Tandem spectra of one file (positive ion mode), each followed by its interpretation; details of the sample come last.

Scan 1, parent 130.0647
130.065: 10000 (precursor)
128.049: 389
117.058: 286
116.062: 226
105.069: 178
104.057: 960
103.054: 2837 (C8H7+ (HCN lost))
102.049: 267
79.039: 183
78.041: 460
77.037: 2822 (C6H5+ (C3H3N lost))
73.028: 272
62.983: 92
61.009: 213
60.079: 199
59.072: 310
58.066: 462
57.065: 135
51.024: 295 (C4H3+ (C5H5N lost))
Assignment: Likely formula C9H7N ([M+H]+, ion C9H8N+). A better scan would help confirm this. Eluted at 85 s.
Structure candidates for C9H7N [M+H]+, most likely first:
  Isoquinoline, c1ccc2cnccc2c1: 0.33
  Quinoline, c1ccc2ncccc2c1: 0.08
  none of these: 0.59

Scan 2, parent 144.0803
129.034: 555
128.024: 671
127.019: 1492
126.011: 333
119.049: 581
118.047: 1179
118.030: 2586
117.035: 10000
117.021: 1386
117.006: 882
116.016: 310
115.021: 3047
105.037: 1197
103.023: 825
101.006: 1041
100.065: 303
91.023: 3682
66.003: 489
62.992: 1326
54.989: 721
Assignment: Best ion formula, uncertain: C10H10N+. A better scan would help confirm this. Eluted at 90 s.

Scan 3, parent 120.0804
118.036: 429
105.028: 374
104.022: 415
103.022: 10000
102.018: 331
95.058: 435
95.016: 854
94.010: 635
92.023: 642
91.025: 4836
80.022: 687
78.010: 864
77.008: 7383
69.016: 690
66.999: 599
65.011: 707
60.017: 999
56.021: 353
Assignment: Best ion formula, uncertain: C8H10N+. Some main peaks are unassigned, so the spectrum may be mixed. Eluted at 90 s.

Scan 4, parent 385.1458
314.992: 1400
300.071: 5369
299.071: 9734 (C11H16NaO8+ (C5H10O lost))
283.100: 355
283.076: 1593 (C11H16NaO7+)
281.085: 2671
281.059: 3991
216.984: 1721
213.040: 7669 (C9H9O6+)
197.011: 1575
195.025: 10000 (C7H8NaO5+)
193.079: 949
180.002: 2248
127.012: 699
108.995: 1637
Assignment: Likely CC(O)CC(=O)OC(C)CC(=O)OC(C)CC(=O)OC(C)CC(=O)O (C16H26O9, [M+Na]+). Class: Carboxylic acids and derivatives. A better scan would help confirm this. Eluted at 92 s.
Structure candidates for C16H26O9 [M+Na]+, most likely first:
  CC(O)CC(=O)OC(C)CC(=O)OC(C)CC(=O)OC(C)CC(=O)O: 0.74
  none of these: 0.26

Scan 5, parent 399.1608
399.161: 10000 (precursor)
335.165: 120
314.136: 226
314.117: 114
313.122: 1908 (C13H22NaO7+ (C4H6O2 lost))
301.104: 411
300.118: 395
299.107: 2170 (C12H20NaO7+)
297.120: 123
296.125: 346
295.156: 127
295.111: 3806
281.097: 533 (C12H18NaO6+)
267.088: 228
227.082: 880
226.075: 125
214.075: 779
213.069: 3215 (C17H9+)
210.076: 325
209.074: 1089
195.059: 892
141.052: 184 (C5H10NaO3+)
127.036: 139
123.076: 172
83.006: 222
Assignment: Likely formula C17H28O9 ([M+Na]+, ion C17H28NaO9+). Class: Carboxylic acids and derivatives. Eluted at 98 s.
Structure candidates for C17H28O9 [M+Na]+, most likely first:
  COC(=O)CC(C)OC(=O)CC(C)OC(=O)CC(C)OC(=O)CC(C)O (in silico): 0.20
  none of these: 0.80

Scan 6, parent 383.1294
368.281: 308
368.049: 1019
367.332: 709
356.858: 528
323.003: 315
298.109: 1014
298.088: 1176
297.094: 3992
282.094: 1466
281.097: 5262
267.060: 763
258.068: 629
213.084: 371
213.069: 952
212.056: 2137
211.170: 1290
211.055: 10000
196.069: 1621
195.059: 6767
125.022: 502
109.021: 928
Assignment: Candidate ion formulas, none certain: C14H27N2O6S2+ (score 0.08, explains 81%). Eluted at 99 s.

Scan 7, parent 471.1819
386.146: 363
385.142: 656 (C16H26NaO9+ (C4H6O2 lost))
367.133: 1058 (C16H24NaO8+)
300.108: 543
299.108: 2411 (C12H20NaO7+)
282.100: 1138
281.098: 5850 (C12H18NaO6+)
214.074: 614
213.071: 5059
196.064: 1405
195.061: 10000 (C8H12NaO4+)
127.036: 430 (C4H8NaO3+)
109.024: 725
87.042: 390
Assignment: Likely CC(O)CC(=O)OC(C)CC(=O)OC(C)CC(=O)OC(C)CC(=O)OC(C)CC(=O)O (C20H32O11, [M+Na]+). Class: Carboxylic acids and derivatives. Eluted at 100 s.
Structure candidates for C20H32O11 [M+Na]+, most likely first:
  CC(O)CC(=O)OC(C)CC(=O)OC(C)CC(=O)OC(C)CC(=O)OC(C)CC(=O)O: 0.75
  none of these: 0.25

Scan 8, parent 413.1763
413.180: 10000 (precursor)
395.240: 200
367.256: 127
328.139: 198
327.138: 640 (C14H24NaO7+ (C4H6O2 lost))
311.868: 105
310.128: 781
309.130: 2612
301.111: 396
300.115: 526
299.109: 3210
296.102: 183
281.101: 161 (C12H18NaO6+)
267.187: 202
241.104: 472 (C10H18NaO5+)
224.091: 118
223.091: 927
214.096: 298
214.069: 376
213.072: 2322 (C8H14NaO5+)
210.080: 318
196.067: 250
195.059: 418
191.171: 329
166.052: 141
165.051: 144 (C7H10NaO3+)
127.033: 114
109.023: 352
97.098: 204
57.071: 244 (C4H9+)
Assignment: Likely formula C18H30O9 ([M+Na]+, ion C18H30NaO9+). Class: Carboxylic acids and derivatives. Eluted at 106 s.
Structure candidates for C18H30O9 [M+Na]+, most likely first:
  CCOC(=O)CC(C)OC(=O)CC(C)OC(=O)CC(C)OC(=O)CC(C)O (in silico): 0.16
  none of these: 0.84

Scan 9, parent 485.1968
485.198: 10000 (precursor)
400.159: 107
399.159: 571 (C17H28NaO9+ (C4H6O2 lost))
386.146: 104
385.144: 579 (C16H26NaO9+)
382.149: 284
381.148: 773 (C17H26NaO8+)
313.118: 394
300.108: 114
299.109: 787
296.109: 217
295.111: 1153
281.096: 225 (C12H18NaO6+)
227.089: 65
213.068: 547
209.075: 245
195.060: 268
127.071: 81 (C5H12NaO2+)
91.052: 52
Assignment: Likely formula C21H34O11 ([M+Na]+, ion C21H34NaO11+). Class: Carboxylic acids and derivatives. Eluted at 106 s.
Structure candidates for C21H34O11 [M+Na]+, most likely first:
  COC(=O)CC(C)OC(=O)CC(C)OC(=O)CC(C)OC(=O)CC(C)OC(=O)CC(C)O (in silico): 0.23
  none of these: 0.77

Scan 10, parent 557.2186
557.214: 493 (precursor)
471.176: 1003
454.176: 341
453.170: 916
387.150: 388
386.147: 609
385.143: 1733 (C16H26NaO9+)
368.140: 1060
367.137: 2859
300.112: 943
299.106: 2146
283.101: 1034 (C10H19O9+)
282.101: 1766
281.100: 10000
213.074: 3376
196.070: 1022
195.063: 6274
127.037: 790
109.026: 613 (C4H6NaO2+)
Assignment: Likely CC(O)CC(=O)OC(C)CC(=O)OC(C)CC(=O)OC(C)CC(=O)OC(C)CC(=O)OC(C)CC(=O)O (C24H38O13, [M+Na]+). Class: Carboxylic acids and derivatives. Eluted at 110 s.
Structure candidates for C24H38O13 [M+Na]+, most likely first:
  CC(O)CC(=O)OC(C)CC(=O)OC(C)CC(=O)OC(C)CC(=O)OC(C)CC(=O)OC(C)CC(=O)O: 0.77
  none of these: 0.23

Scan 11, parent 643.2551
643.255: 1764 (precursor)
557.217: 1051
540.207: 535
539.208: 1898
474.191: 433
472.191: 419
471.188: 1763 (C22H31O11+)
455.170: 487
454.171: 698
453.177: 2771
386.150: 437
385.145: 4980
368.139: 2179
367.137: 4487
351.420: 371
299.110: 3435
282.101: 1576
281.100: 10000
213.073: 1877
196.065: 623
195.062: 3674 (C8H12NaO4+)
109.025: 409 (C4H6NaO2+)
Assignment: Likely CC(O)CC(=O)OC(C)CC(=O)OC(C)CC(=O)OC(C)CC(=O)OC(C)CC(=O)OC(C)CC(=O)OC(C)CC(=O)O (C28H44O15, [M+Na]+). Class: Carboxylic acids and derivatives. Eluted at 117 s.
Structure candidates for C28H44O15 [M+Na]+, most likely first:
  CC(O)CC(=O)OC(C)CC(=O)OC(C)CC(=O)OC(C)CC(=O)OC(C)CC(=O)OC(C)CC(=O)OC(C)CC(=O)O: 0.79
  none of these: 0.21

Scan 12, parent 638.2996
638.304: 10000 (precursor)
624.979: 254
623.278: 639
623.246: 540
622.282: 1826
621.278: 5049 (C28H45O15+ (NH3 lost))
604.277: 436
603.268: 833 (C28H43O14+ (H2O + NH3 lost))
536.245: 441
535.239: 3110 (C24H39O13+)
519.240: 377 (C24H39O12+)
517.233: 834
462.258: 188
450.196: 348 (C19H32NO11+)
449.201: 439 (C20H33O11+)
435.194: 245
433.184: 186
432.185: 389
431.258: 264 (C22H39O8+)
431.184: 1490
365.157: 202
364.173: 211
363.164: 1193 (C16H27O9+)
346.155: 622
345.147: 1377 (C23H21O3+)
327.142: 319 (C16H23O7+)
277.128: 225 (C12H21O7+)
259.137: 307
259.114: 719 (C12H19O6+)
241.112: 383
191.082: 256
174.084: 374
173.081: 403 (C8H13O4+)
155.069: 3076 (C8H11O3+)
105.055: 398 (C4H9O3+)
69.031: 2173
Assignment: Likely CC(O)CC(=O)OC(C)CC(=O)OC(C)CC(=O)OC(C)CC(=O)OC(C)CC(=O)OC(C)CC(=O)OC(C)CC(=O)O (C28H44O15, [M+NH4]+). Class: Carboxylic acids and derivatives. A better scan would help confirm this. Eluted at 117 s.
Structure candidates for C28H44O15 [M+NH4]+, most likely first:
  CC(O)CC(=O)OC(C)CC(=O)OC(C)CC(=O)OC(C)CC(=O)OC(C)CC(=O)OC(C)CC(=O)OC(C)CC(=O)O: 0.73
  none of these: 0.27

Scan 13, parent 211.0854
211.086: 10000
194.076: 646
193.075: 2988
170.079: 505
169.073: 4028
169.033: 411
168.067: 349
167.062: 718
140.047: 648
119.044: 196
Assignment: Ion formula C13H11N2O+; adduct and structure open. A better scan would help confirm this. Eluted at 118 s.

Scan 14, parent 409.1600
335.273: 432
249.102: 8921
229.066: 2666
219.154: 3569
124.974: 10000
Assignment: Best ion formula, uncertain: C22H26NaO6+. A better scan would help confirm this. Some main peaks are unassigned, so the spectrum may be mixed. Eluted at 119 s.

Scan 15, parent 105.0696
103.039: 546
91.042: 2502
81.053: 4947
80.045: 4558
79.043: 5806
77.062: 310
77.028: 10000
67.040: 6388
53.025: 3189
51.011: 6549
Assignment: Best ion formula, uncertain: C8H9+. A better scan would help confirm this. Eluted at 120 s.

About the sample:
Organism: Antarctic bacteria
Acquired on: Agilent QTOF
Study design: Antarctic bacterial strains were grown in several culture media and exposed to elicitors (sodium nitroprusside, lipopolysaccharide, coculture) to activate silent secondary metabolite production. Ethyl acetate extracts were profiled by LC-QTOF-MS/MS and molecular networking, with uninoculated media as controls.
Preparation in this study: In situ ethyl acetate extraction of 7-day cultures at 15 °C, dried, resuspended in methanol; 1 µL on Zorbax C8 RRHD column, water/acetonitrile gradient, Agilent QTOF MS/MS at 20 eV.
Treatment: sodium nitroprusside (SNP)
Study: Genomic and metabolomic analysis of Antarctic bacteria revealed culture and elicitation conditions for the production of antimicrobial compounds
